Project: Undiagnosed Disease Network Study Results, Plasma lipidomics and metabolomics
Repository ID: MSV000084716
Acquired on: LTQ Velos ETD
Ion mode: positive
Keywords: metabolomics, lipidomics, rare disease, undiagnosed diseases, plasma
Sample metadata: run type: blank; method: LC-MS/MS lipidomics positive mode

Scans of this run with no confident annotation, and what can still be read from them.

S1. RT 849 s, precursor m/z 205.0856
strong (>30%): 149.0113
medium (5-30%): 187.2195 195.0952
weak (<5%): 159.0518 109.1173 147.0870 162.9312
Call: Best ion formula, uncertain: C12H13O3+. A better scan would help confirm this. Some main peaks are unassigned, so the spectrum may be mixed.

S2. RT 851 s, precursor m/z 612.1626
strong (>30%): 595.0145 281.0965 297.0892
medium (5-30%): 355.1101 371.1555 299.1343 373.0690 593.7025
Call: Reads as siloxane background ion. A better scan would help confirm this. Estimated probability 0.93.

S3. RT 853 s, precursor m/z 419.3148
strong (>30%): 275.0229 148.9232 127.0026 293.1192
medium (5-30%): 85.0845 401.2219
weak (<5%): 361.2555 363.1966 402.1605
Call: Best ion formula, uncertain: C26H43O4+. A better scan would help confirm this. Some main peaks are unassigned, so the spectrum may be mixed.

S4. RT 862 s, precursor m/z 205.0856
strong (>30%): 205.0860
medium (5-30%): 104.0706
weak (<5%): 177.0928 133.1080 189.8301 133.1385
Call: Best ion formula, uncertain: C12H13O3+.

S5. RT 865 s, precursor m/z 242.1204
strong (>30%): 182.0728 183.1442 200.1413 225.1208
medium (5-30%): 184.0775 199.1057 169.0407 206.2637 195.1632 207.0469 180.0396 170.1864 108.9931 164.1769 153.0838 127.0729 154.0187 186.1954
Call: Best ion formula, uncertain: C12H20NO2S+. A better scan would help confirm this. Some main peaks are unassigned, so the spectrum may be mixed.

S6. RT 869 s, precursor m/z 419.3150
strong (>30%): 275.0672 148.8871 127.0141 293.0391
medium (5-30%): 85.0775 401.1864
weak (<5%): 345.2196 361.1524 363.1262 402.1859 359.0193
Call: Best ion formula, uncertain: C26H43O4+. A better scan would help confirm this. Some main peaks are unassigned, so the spectrum may be mixed.

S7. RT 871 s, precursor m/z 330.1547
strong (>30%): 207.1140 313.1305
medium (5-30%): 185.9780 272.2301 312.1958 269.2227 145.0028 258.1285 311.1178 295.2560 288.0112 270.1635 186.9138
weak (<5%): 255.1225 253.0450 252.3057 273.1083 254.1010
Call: Unknown.

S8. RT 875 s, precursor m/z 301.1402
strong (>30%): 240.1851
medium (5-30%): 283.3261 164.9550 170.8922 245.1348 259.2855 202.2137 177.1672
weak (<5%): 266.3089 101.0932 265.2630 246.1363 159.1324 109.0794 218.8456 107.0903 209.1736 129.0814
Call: Best ion formula, uncertain: C16H22NaO4+. A better scan would help confirm this. Some main peaks are unassigned, so the spectrum may be mixed.

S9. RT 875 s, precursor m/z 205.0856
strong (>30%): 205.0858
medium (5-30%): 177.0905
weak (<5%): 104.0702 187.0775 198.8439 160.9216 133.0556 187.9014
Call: Best ion formula, uncertain: C12H13O3+.

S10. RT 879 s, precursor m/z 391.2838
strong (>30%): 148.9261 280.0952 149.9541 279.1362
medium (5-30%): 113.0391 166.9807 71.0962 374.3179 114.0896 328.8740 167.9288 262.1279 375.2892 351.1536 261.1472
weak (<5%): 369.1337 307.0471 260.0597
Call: Best ion formula, uncertain: C24H39O4+. Some main peaks are unassigned, so the spectrum may be mixed.

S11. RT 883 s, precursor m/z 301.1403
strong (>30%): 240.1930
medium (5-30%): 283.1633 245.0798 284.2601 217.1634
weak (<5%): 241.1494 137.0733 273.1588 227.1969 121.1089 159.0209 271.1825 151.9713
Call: Best ion formula, uncertain: C16H22NaO4+. A better scan would help confirm this. Some main peaks are unassigned, so the spectrum may be mixed.

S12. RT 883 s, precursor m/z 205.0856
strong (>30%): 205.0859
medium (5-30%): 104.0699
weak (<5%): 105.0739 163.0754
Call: Ion C12H13O3+, likely [M+H]+ of C12H12O3; structure open.

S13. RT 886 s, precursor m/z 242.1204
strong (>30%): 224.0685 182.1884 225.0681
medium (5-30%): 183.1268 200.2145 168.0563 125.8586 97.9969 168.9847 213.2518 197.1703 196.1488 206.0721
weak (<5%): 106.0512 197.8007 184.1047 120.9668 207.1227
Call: Best ion formula, uncertain: C12H20NO2S+. A better scan would help confirm this. Some main peaks are unassigned, so the spectrum may be mixed.

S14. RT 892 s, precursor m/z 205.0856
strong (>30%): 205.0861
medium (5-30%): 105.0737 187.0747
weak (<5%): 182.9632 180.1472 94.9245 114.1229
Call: Best ion formula, uncertain: C12H13O3+. A better scan would help confirm this.

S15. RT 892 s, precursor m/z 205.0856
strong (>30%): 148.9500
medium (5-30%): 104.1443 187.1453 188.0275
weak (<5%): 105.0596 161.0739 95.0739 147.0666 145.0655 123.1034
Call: Best ion formula, uncertain: C12H13O3+. A better scan would help confirm this. Some main peaks are unassigned, so the spectrum may be mixed.

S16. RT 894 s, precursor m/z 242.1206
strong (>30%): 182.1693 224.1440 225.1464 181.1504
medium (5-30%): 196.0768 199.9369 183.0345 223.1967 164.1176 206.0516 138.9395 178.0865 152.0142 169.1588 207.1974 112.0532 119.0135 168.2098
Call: Best ion formula, uncertain: C12H20NO2S+. A better scan would help confirm this. Some main peaks are unassigned, so the spectrum may be mixed.

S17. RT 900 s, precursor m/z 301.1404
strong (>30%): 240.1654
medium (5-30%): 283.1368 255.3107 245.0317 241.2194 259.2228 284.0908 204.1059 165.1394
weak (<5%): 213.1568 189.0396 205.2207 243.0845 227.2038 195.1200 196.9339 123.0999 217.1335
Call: Best ion formula, uncertain: C16H22NaO4+. A better scan would help confirm this. Some main peaks are unassigned, so the spectrum may be mixed.

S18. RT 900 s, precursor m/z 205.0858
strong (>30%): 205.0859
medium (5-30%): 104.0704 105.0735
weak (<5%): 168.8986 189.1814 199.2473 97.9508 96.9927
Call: Best ion formula, uncertain: C12H13O3+. A better scan would help confirm this.

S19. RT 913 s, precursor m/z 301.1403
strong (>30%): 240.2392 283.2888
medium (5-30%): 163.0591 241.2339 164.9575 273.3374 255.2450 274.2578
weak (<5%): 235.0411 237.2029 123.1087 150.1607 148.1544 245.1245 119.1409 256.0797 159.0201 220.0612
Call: Best ion formula, uncertain: C16H22NaO4+. May be an in-source fragment. Some main peaks are unassigned, so the spectrum may be mixed.

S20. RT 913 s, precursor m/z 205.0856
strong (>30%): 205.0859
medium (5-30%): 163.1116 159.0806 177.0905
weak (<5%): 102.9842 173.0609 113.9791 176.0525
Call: Best ion formula, uncertain: C12H13O3+.

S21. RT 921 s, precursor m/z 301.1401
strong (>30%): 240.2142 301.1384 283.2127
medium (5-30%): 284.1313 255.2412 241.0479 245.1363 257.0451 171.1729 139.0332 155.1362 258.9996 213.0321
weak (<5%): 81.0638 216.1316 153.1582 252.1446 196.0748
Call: Composition C16H22NaO4+; not identified further. Another ion of the same compound would help confirm this. Some main peaks are unassigned, so the spectrum may be mixed.

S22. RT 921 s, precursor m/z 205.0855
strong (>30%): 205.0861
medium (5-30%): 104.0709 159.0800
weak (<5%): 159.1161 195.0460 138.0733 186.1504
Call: Best ion formula, uncertain: C12H13O3+. A better scan would help confirm this.

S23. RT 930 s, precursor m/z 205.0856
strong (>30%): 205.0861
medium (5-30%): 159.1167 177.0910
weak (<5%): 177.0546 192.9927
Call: Composition C12H13O3+; not identified further. Estimated probability 0.92.
Annotated peaks: 205.0861: precursor | 177.0910: C11H13O2+ | 177.0546: C10H9O3+
Candidates, with the chance of each: 4-(4-ethoxyphenyl)-4-oxobutanoic acid, CCOc1ccc(C(=O)CCC(=O)O)cc1 as [M+H-H2O]+: 0.04 | 7-hydroxy-2,3-dimethyl-4H-chromene-4-carbaldehyde, CC1=C(C)C(C=O)c2ccc(O)cc2O1 as [M+H]+: 0.04 | C=CCc1cc(O)c(C=O)c2c1OCC2 as [M+H]+: 0.03 | other: 0.89

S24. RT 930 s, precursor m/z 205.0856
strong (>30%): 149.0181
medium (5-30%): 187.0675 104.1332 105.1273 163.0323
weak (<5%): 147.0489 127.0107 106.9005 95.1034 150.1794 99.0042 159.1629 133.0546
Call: Best ion formula, uncertain: C12H13O3+. Some main peaks are unassigned, so the spectrum may be mixed.

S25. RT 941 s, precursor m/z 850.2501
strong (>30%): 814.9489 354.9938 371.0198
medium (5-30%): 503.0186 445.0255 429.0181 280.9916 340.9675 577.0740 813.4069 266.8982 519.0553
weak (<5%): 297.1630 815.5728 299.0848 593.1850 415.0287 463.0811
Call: Reads as siloxane background ion. A better scan would help confirm this. Estimated probability 0.93.
